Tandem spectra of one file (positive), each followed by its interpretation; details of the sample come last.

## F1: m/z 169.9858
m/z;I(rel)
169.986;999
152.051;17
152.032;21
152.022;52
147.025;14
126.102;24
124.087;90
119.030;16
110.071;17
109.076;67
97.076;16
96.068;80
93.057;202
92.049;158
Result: Unknown. It comes off at 22 s.

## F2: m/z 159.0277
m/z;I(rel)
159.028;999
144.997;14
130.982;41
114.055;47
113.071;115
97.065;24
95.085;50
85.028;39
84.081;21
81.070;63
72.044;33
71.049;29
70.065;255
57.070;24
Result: Tentative composition C5H4N4NaO+. May be an in-source fragment. It comes off at 22 s.

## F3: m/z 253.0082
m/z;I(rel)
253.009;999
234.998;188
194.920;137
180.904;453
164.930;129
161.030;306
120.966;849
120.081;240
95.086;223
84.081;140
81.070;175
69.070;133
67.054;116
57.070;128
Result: Precursor loses H2O to 234.998, C5H8O4 to 120.966. It comes off at 23 s.

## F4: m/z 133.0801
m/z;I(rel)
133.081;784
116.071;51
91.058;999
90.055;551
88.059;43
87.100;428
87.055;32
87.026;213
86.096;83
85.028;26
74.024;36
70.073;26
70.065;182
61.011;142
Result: Ion formula C4H10N3O2+; adduct and structure open. What was isolated is the M+1 isotope of that ion. It comes off at 23 s.

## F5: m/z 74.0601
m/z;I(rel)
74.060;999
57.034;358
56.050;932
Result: Ion C3H8NO+, likely [M+H]+ of C3H7NO; structure open. It comes off at 23 s.
Peak formulas, by exact mass: m/z 56.050 C3H6N+ (H2O lost); m/z 57.034 C3H5O+ (NH3 lost); m/z 74.060 precursor
Structure candidates for C3H7NO [M+H]+, most likely first: Aminoacetone, CC(=O)CN 32%; none of these 68%

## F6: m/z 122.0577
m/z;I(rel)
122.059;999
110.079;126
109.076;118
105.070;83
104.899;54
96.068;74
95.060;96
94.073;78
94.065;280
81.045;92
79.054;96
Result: Fragments with one fitting formula: 81.045 C4H5N2+. It comes off at 23 s.

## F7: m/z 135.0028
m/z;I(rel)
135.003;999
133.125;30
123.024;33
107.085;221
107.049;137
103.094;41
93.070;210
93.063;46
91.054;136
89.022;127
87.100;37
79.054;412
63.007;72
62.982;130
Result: No confident match or formula. It comes off at 24 s.

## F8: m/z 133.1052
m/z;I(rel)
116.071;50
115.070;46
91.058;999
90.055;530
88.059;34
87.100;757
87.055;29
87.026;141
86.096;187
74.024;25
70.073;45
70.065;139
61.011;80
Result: Ion formula C6H14NO2+; adduct and structure open. What was isolated is the M+1 isotope of that ion. It comes off at 24 s.

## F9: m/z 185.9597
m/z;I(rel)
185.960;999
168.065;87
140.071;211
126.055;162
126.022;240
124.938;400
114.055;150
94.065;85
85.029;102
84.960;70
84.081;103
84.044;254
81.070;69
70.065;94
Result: Not annotated. It comes off at 24 s.

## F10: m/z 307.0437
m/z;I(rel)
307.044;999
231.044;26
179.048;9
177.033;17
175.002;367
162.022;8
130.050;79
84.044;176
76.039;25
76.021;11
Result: Tentative formulas, best first: C8H12N4O7P+ 0.69; C9H12ClN4O6+ 0.11. If right, neutral C8H11N4O7P, [M+H]+. If C8H12N4O7P+: fragments: 130.050 C5H8NO3+, 84.044 C4H6NO+, 76.039 C2H6NO2+. Precursor loses C5H8O4 to 175.002. It comes off at 26 s.

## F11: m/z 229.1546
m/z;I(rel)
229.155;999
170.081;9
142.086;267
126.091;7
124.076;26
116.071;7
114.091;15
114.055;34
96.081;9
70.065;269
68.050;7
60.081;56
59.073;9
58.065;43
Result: Likely Tmap, CC(C(=O)N1CCCC1C(=O)[O-])[N+](C)(C)C (C11H21N2O3, [M]+). It comes off at 27 s.
Peak formulas, by exact mass: m/z 58.065 C3H8N+; m/z 60.081 C3H10N+ protonated trimethylamine; m/z 70.065 C4H8N+ pyrrolinium (proline/pyrrolidine immonium); m/z 114.055 C5H8NO2+; m/z 114.091 C6H12NO+; m/z 124.076 C7H10NO+; m/z 142.086 C7H12NO2+ (C4H9NO lost); m/z 229.155 precursor
Structure candidates for C11H20N2O3 [M]+, most likely first: Tmap, CC(C(=O)N1CCCC1C(=O)[O-])[N+](C)(C)C 70%; none of these 30%

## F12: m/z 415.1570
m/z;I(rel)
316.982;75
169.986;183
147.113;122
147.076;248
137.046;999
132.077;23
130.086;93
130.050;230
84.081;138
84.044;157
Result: Tentative formulas, best first: C15H23N6O8+ 0.28. Fragments with one fitting formula: 147.113 C6H15N2O2+, 147.076 C5H11N2O3+, 137.046 C5H5N4O+, 130.086 C6H12NO2+, 130.050 C5H8NO3+, 84.081 C5H10N+, 84.044 C4H6NO+. Possible markers: 84.044 (glutamate or glutamine fragment). It comes off at 27 s.

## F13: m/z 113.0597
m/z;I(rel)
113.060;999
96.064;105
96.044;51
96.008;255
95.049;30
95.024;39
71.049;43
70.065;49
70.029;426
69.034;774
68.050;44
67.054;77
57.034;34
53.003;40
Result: Ion formula C6H9O2+; adduct and structure open. It comes off at 28 s.

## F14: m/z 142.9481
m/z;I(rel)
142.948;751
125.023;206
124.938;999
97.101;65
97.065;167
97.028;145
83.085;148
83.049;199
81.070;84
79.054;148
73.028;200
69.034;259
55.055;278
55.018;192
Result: Precursor loses H2O to 124.938. It comes off at 28 s.

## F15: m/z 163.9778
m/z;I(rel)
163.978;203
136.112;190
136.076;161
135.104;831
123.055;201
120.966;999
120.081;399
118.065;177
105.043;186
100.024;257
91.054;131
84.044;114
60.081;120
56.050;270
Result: Tentative composition C2H7KNO3S+. This ion alone may not settle the call. Much of the strong signal is not assigned to this ion. It comes off at 29 s.

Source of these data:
Species: Mus musculus
Acquired on: Q Exactive
Preparation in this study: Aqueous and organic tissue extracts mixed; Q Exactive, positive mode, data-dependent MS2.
Sample: material: oesophagus tissue; method: Q Exactive, positive mode, ddMS2; extract: aqueous and organic extracts mixed
Title: Mice GIMap Oesophagus Positive
Accession: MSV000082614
